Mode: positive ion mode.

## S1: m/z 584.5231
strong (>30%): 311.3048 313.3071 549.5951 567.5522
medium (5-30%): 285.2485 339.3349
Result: Ion formula probably C35H70NO5+. Much of the strong signal is not assigned to this ion. Eluted at 22.3 min.

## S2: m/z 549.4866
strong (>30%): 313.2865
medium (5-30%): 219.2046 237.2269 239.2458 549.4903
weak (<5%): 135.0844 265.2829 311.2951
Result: Composition C35H65O4+; not identified further. This scan alone may not settle the call. Much of the strong signal is not assigned to this ion. Eluted at 22.4 min.

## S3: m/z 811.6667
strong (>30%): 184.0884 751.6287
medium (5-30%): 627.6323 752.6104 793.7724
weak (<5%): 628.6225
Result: Probably SM 42:3;O2, C47H91N2O6P, as [M+H]+. This scan alone may not settle the call. Eluted at 22.4 min.
Annotated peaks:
  752.6104 C45H85O6P+•

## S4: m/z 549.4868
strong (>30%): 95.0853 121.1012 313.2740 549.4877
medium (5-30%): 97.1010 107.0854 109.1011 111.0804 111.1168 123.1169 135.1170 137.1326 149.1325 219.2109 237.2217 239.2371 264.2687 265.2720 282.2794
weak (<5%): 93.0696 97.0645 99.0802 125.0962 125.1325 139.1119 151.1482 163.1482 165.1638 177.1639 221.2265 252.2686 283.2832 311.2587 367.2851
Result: Ion C35H65O4+, likely [M+H-H2O]+ of C35H66O5; structure open. Eluted at 22.5 min.
Annotated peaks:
  549.4877 C35H65O4+ (precursor)
  367.2851 C22H39O4+
  313.2740 C19H37O3+
  311.2587 C19H35O3+
  239.2371 C16H31O+
  237.2217 C16H29O+
  221.2265 C16H29+
  219.2109 C16H27+
  177.1639 C13H21+
  165.1638 C12H21+
  163.1482 C12H19+
  151.1482 C11H19+
  149.1325 C11H17+
  139.1119 C9H15O+
  137.1326 C10H17+
  135.1170 C10H15+
  125.1325 C9H17+
  125.0962 C8H13O+
  123.1169 C9H15+
  121.1012 C9H13+
  111.1168 C8H15+
  111.0804 C7H11O+
  109.1011 C8H13+
  107.0854 C8H11+
  99.0802 C6H11O+
  97.1010 C7H13+
  97.0645 C6H9O+
  95.0853 C7H11+
  93.0696 C7H9+

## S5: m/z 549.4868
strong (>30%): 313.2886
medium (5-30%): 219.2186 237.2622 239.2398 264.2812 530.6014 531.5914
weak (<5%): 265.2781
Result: Composition C35H65O4+; not identified further. This scan alone may not settle the call. Much of the strong signal is not assigned to this ion. Eluted at 22.5 min.

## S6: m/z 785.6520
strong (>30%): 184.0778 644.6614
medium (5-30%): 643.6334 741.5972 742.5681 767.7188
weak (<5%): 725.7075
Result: Composition C45H90N2O6P+; not identified further. Eluted at 22.5 min.

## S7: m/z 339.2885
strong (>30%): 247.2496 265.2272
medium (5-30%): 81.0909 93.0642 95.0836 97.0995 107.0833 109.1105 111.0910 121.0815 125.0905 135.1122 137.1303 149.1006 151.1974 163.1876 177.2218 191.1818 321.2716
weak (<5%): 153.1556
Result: Composition C21H39O3+; not identified further. This scan alone may not settle the call. Much of the strong signal is not assigned to this ion. Eluted at 22.5 min.

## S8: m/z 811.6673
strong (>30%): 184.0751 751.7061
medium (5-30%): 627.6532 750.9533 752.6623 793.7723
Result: A weak lead: SM 42:3;O2, C47H91N2O6P, [M+H]+. This scan alone may not settle the call. Eluted at 22.6 min.
Annotated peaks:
  627.6532 C43H83N2+
  184.0751 C12H10NO+

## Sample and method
Source: Homo sapiens
Acquired on: LTQ Orbitrap Velos
Extract: chloroform/methanol lipid phase (MPLEx)
Time: 72 h
Method: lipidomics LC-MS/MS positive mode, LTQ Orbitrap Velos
Treatment: Ebola virus infection
Material: hepatocarcinoma cell line cells
Project: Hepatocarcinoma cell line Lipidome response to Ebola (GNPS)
